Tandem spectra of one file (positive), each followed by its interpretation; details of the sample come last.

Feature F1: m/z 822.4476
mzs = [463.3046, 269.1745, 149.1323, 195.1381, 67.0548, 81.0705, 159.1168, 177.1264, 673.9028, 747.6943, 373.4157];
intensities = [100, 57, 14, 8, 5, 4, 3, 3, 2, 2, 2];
label = ["C27H43O6+", "C15H25O4+", "C11H17+", "C12H19O2+", "C5H7+", "C6H9+", "", "", "", "", ""]
Best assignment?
Ion C39H68NO17+, likely [M+NH4]+ of C39H64O17; structure open. Observed at 7.1 min.

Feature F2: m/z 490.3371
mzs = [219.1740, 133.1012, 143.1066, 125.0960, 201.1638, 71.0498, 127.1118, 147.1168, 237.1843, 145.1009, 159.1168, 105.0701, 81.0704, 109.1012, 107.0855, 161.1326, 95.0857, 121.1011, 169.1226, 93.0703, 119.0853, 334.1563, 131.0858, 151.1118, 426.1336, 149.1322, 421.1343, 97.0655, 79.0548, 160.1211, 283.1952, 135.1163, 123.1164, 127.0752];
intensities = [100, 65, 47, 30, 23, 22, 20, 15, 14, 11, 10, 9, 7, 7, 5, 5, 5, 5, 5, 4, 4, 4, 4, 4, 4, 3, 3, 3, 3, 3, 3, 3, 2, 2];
label = ["C15H23O+", "C10H13+", "C8H15O2+", "C8H13O+", "C15H21+", "C4H7O+", "C8H15O+", "C11H15+", "C15H25O2+", "C11H13+", "C12H15+", "C8H9+", "C6H9+", "C8H13+", "C8H11+", "C12H17+", "C7H11+", "C9H13+", "C10H17O2+", "C7H9+", "C9H11+", "", "", "", "", "", "", "", "", "", "", "", "", ""]
Annotation?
Tentative composition C25H48NO8+. Observed at 7.3 min.

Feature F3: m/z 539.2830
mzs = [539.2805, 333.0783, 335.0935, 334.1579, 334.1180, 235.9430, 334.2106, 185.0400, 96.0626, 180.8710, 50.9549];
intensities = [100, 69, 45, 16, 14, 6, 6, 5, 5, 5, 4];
label = ["C26H44NaO10+ precursor", "C11H18NaO10+", "C11H20NaO10+", "", "", "", "", "", "", "", ""]
What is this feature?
Tentative composition C26H44NaO10+. Observed at 6.9 min.
Ranked candidates for C26H44O10 [M+Na]+: CC1CCC(C(C)(C)OC2OC(COC3OCC(O)C(O)C3O)C(O)C(O)C2O)CC2=C1CCC2C 13%; other 87%

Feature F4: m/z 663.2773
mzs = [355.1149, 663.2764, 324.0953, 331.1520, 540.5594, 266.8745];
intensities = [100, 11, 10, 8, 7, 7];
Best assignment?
Tentative composition C28H49NaO14P+. Another ion of the same compound would help confirm this. Observed at 7.0 min.

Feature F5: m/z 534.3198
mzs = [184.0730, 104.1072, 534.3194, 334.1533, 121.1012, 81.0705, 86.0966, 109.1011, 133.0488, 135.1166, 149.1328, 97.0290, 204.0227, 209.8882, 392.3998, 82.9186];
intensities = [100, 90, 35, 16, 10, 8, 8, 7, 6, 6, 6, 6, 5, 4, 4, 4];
label = ["C5H15NO4P+", "C5H14NO+", "C26H49NO8P+ precursor", "", "C9H13+", "C6H9+", "C5H12N+", "C8H13+", "C5H9O4+", "C10H15+", "C11H17+", "C5H5O2+", "", "", "", ""]
Best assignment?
Probably PC 18:2, C26H48NO8P, as [M+H]+. Observed at 6.9 min.

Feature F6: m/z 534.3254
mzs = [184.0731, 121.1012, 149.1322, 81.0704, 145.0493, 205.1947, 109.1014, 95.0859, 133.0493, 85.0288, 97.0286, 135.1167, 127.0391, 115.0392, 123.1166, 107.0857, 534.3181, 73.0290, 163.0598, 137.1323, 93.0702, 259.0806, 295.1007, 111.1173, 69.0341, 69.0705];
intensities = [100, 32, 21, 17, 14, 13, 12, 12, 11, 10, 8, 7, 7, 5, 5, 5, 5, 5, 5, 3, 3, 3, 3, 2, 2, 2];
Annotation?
Ranked ion formulas (unconfirmed): C30H48NO5S+ 0.39. Small ions: 149.1322 C11H17+, 135.1167 C10H15+, 123.1166 C9H15+, 121.1012 C9H13+, 115.0392 C5H7O3+, 109.1014 C8H13+, 107.0857 C8H11+, 97.0286 C5H5O2+, 95.0859 C7H11+, 85.0288 C4H5O2+, 81.0704 C6H9+. Observed at 6.8 min.

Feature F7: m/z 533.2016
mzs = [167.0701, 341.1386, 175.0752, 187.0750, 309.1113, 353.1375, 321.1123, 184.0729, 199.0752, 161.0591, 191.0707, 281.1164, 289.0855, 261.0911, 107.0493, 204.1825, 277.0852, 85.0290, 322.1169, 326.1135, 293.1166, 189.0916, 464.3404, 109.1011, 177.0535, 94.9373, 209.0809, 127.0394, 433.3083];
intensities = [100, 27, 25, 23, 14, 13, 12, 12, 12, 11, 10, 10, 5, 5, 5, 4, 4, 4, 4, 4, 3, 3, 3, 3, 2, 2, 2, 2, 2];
label = ["C9H11O3+", "C20H21O5+", "C11H11O2+", "C12H11O2+", "C19H17O4+", "C21H21O5+", "C20H17O4+", "C9H12O4+•", "C13H11O2+", "C10H9O2+", "C11H11O3+", "C18H17O3+", "C19H13O3+", "C18H13O2+", "C7H7O+", "", "", "", "", "", "", "", "", "", "", "", "", "", ""]
Best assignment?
[M+H-H2O]+ of C27H34O12; a weak lead is COc1cc(C2Oc3c(OC)cc(C=CCO)cc3C2COC2OC(CO)C(O)C(O)C2O)cc(OC)c1O or something close to it. Likely class: 2-arylbenzofuran flavonoids. Observed at 6.5 min.

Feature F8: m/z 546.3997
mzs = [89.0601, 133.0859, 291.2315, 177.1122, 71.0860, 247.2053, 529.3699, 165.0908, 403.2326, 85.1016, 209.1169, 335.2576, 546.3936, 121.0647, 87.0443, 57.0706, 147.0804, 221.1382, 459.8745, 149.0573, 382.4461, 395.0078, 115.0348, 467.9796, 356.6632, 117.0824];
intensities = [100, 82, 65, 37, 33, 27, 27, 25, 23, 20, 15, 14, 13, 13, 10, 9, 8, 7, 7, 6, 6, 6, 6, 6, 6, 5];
label = ["", "", "C19H31O2+", "", "C5H11+", "C17H27O+", "", "C10H13O2+", "C20H35O8+", "C6H13+", "C12H17O3+", "", "C29H56NO8+ precursor", "C8H9O+", "C4H7O2+", "C4H9+", "C10H11O+", "", "", "", "", "", "", "", "", ""]
What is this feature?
[M+NH4]+ of C29H52O8; a weak lead is CCCCCCCCCc1ccc(OCCOCCOCCOCCOCCOCCOCCO)cc1 or something close to it. Likely class: Benzene and substituted derivatives. Observed at 7.3 min.
Ranked candidates for C29H52O8 [M+NH4]+: CCCCCCCCCc1ccc(OCCOCCOCCOCCOCCOCCOCCO)cc1 22%; CCCCCCC(C)(C)c1ccc(OCCOCCOCCOCCOCCOCCOCCO)cc1 18%; other 60%

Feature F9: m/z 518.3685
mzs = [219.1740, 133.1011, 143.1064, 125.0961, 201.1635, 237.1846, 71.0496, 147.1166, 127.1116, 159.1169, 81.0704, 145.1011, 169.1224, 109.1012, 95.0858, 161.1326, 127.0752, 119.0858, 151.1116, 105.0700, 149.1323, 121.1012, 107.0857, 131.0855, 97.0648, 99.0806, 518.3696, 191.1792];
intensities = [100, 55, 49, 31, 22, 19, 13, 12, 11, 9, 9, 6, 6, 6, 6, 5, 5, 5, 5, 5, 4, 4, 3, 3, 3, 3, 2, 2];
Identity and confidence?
Ranked ion formulas (unconfirmed): C27H52NO8+ 0.78. Under C27H52NO8+: main product ions: 237.1846 C15H25O2+, 219.1740 C15H23O+, 201.1635 C15H21+, 169.1224 C10H17O2+, 161.1326 C12H17+, 159.1169 C12H15+, 151.1116 C10H15O+, 149.1323 C11H17+, 147.1166 C11H15+, 145.1011 C11H13+, 143.1064 C8H15O2+, 133.1011 C10H13+, 127.1116 C8H15O+, 127.0752 C7H11O2+, 125.0961 C8H13O+, 121.1012 C9H13+, 119.0858 C9H11+, 109.1012 C8H13+, 105.0700 C8H9+, 95.0858 C7H11+, 81.0704 C6H9+, 71.0496 C4H7O+. Observed at 7.3 min.

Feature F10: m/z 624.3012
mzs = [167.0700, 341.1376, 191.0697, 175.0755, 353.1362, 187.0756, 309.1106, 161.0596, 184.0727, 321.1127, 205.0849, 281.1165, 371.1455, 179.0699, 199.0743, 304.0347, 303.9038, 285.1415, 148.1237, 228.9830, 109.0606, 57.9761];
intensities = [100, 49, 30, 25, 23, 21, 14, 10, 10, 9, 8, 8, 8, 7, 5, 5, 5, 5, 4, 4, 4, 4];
label = ["C9H11O3+", "C20H21O5+", "C11H11O3+", "C11H11O2+", "", "C12H11O2+", "C19H17O4+", "C10H9O2+", "", "C20H17O4+", "C12H13O3+", "C18H17O3+", "", "C10H11O3+", "C13H11O2+", "", "", "", "", "C4H5O11+", "", ""]
Identity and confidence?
Ion C31H46NO12+, likely [M+NH4]+ of C31H42O12; structure open. Observed at 6.6 min.
Ranked candidates for C31H42O12 [M+NH4]+: CCCCOCC=Cc1cc(OC)c2c(c1)C(COC1OC(CO)C(O)C(O)C1O)C(c1cc(OC)c(O)c(OC)c1)O2 (in silico) 12%; CCCCOCC=Cc1cc(OC)c2c(c1)C(CO)C(c1cc(OC)c(OC3OC(CO)C(O)C(O)C3O)c(OC)c1)O2 (in silico) 5%; other 83%

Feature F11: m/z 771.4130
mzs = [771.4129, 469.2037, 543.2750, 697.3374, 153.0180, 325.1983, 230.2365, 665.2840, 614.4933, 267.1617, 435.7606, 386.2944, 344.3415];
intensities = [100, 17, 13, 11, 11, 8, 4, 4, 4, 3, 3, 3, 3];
label = ["C37H64NaO15+ precursor", "C21H34NaO10+", "C25H44NaO11+", "C33H54NaO14+ (C4H10O lost)", "C7H5O4+", "C16H30NaO5+", "", "", "", "", "", "", ""]
Identity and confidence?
Ion C37H64NaO15+, likely [M+Na]+ of C37H64O15; structure open. Observed at 7.1 min.

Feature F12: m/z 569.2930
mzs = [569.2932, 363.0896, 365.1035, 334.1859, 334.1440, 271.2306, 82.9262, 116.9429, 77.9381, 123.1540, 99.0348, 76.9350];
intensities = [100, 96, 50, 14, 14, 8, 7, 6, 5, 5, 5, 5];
label = ["C27H46NaO11+ precursor", "C12H20NaO11+", "C12H22NaO11+", "", "", "", "", "", "", "", "", ""]
Which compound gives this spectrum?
Tentative composition C27H46NaO11+. Observed at 6.6 min.

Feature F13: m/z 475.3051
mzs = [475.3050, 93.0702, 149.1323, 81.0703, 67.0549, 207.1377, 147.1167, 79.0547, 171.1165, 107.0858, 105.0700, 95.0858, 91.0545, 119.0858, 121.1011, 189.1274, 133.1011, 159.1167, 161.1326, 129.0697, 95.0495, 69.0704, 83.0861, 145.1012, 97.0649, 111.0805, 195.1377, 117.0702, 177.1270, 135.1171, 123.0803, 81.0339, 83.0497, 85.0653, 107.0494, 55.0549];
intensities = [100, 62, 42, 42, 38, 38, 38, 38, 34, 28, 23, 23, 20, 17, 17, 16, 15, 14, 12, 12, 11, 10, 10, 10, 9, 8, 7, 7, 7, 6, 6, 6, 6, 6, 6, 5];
label = ["C28H43O6+ precursor", "C7H9+", "C11H17+", "C6H9+", "C5H7+", "C13H19O2+", "C11H15+", "C6H7+", "C13H15+", "C8H11+", "C8H9+", "C7H11+", "C7H7+", "C9H11+", "C9H13+", "C13H17O+", "C10H13+", "C12H15+", "C12H17+", "C10H9+", "C6H7O+", "C5H9+", "C6H11+", "C11H13+", "C6H9O+", "C7H11O+", "C12H19O2+", "C9H9+", "C12H17O+", "C10H15+", "C8H11O+", "C5H5O+", "C5H7O+", "C5H9O+", "C7H7O+", "C4H7+"]
What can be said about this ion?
Tentative composition C28H43O6+. Observed at 7.1 min.

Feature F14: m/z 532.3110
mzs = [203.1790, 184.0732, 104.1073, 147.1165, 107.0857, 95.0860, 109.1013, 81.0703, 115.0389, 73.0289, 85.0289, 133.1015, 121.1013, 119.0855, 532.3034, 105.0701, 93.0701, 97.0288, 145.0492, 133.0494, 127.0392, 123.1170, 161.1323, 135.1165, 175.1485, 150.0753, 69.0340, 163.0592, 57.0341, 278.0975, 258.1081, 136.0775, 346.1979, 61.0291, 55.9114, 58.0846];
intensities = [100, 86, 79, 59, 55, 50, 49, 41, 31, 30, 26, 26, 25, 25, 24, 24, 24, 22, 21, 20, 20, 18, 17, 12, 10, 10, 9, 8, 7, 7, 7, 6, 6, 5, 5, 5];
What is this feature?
Small ions: 161.1323 C12H17+, 147.1165 C11H15+, 135.1165 C10H15+, 133.1015 C10H13+, 123.1170 C9H15+, 121.1013 C9H13+, 119.0855 C9H11+, 115.0389 C5H7O3+, 109.1013 C8H13+, 107.0857 C8H11+, 105.0701 C8H9+, 104.1073 C5H14NO+, 97.0288 C5H5O2+, 95.0860 C7H11+, 93.0701 C7H9+, 85.0289 C4H5O2+, 81.0703 C6H9+, 73.0289 C3H5O2+, 69.0340 C4H5O+, 61.0291 C2H5O2+, 57.0341 C3H5O+. Often a marker: 104.1073 (choline); isomers are possible. Observed at 6.7 min.

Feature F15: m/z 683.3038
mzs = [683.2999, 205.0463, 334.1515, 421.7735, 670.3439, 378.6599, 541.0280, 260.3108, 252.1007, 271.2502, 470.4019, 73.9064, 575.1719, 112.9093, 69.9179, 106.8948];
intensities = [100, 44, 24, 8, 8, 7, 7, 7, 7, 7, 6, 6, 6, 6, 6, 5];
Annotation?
Tentative composition C35H48NaO12+. Observed at 6.7 min.

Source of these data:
Organism or sample type: Acer saccharum
Acquired on: Orbitrap Fusion
Sample: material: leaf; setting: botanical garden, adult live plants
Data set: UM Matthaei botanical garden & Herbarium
